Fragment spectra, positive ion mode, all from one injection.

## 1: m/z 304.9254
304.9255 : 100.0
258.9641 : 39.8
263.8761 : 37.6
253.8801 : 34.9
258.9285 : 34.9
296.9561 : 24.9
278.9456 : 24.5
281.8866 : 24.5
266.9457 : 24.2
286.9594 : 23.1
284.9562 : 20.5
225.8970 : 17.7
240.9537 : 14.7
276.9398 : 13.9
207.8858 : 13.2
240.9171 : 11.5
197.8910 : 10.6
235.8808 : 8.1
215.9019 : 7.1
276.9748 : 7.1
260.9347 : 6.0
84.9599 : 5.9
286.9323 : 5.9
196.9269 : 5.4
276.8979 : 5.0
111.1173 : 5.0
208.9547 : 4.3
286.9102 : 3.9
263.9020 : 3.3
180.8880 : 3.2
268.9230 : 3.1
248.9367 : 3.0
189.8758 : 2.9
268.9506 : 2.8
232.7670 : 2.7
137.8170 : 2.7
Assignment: Neutral losses: CO2 to 260.9347. It comes off at 0.7 min.

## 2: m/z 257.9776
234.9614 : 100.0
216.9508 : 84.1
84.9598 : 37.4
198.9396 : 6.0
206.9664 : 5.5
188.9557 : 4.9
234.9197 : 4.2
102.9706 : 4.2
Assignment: Reads as inorganic or metal-containing ion. It comes off at 0.7 min.

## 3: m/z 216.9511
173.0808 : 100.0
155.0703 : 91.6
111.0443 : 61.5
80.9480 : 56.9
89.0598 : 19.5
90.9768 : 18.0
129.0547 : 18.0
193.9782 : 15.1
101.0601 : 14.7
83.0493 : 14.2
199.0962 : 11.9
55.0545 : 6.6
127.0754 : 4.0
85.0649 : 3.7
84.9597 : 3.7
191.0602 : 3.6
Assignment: Reads as inorganic or metal-containing ion. It comes off at 0.7 min.

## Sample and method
Organism listed for the study: Cyanobacteria
MS platform: Q Exactive
Preparation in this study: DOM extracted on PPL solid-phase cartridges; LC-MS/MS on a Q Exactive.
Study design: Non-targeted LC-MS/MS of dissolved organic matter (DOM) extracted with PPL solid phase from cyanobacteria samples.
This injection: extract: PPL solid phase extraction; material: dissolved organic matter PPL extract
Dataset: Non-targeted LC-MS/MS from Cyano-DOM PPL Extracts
